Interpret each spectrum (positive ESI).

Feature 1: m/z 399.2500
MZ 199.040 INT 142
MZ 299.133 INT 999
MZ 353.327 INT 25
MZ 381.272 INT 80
Ion formula C18H40O7P+; adduct and structure open. This scan alone may not settle the call. Much of the strong signal is not assigned to this ion. tR 315 s.

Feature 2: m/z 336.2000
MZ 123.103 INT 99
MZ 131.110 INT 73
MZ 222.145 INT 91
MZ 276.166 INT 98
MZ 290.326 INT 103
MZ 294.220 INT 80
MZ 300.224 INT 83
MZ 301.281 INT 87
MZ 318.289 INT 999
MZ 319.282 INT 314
Best ion formula, uncertain: C15H30NO7+. Another ion of the same compound would help confirm this. tR 635 s.

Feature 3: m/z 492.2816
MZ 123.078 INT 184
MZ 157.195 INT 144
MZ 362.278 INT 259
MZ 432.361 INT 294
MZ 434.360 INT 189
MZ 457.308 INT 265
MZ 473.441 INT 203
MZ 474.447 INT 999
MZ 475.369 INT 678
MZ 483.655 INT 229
By mass alone: 157.195 C11H25+. No formula scored well. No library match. tR 624 s.

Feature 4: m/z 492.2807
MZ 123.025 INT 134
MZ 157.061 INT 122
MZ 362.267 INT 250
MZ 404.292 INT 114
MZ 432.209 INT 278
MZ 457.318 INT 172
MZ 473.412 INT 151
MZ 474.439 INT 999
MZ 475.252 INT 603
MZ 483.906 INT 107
Best ion formula, uncertain: C23H42NO10+. This scan alone may not settle the call. tR 502 s.

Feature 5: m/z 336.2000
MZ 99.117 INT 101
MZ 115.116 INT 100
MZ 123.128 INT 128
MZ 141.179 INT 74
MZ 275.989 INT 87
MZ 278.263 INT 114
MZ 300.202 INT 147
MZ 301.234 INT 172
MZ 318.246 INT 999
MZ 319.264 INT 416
By mass alone: 99.117 C7H15+. No formula scored well. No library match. tR 490 s.

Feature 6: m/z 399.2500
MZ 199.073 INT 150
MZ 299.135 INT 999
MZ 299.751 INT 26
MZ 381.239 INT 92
Ion formula C18H40O7P+; adduct and structure open. This scan alone may not settle the call. Much of the strong signal is not assigned to this ion. tR 467 s.

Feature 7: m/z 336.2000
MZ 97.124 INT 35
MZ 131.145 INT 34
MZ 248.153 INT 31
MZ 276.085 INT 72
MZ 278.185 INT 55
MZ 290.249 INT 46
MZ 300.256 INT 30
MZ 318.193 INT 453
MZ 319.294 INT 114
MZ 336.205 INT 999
Ranked ion formulas (unconfirmed): C15H30NO7+, score 0.29. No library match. tR 414 s.

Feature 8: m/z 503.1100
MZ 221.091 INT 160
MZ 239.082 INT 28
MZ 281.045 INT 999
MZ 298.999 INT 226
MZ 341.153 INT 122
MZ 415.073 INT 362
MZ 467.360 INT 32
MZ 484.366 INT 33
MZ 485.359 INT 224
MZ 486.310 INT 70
Reads as siloxane background ion. This scan alone may not settle the call. Confidence 0.82. tR 681 s.

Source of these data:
MS platform: LTQ Velos ETD
Study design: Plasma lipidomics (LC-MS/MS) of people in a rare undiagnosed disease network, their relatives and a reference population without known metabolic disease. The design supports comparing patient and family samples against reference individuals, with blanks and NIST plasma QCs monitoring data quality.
Run type: blank
Method: LC-MS/MS lipidomics positive mode
Study: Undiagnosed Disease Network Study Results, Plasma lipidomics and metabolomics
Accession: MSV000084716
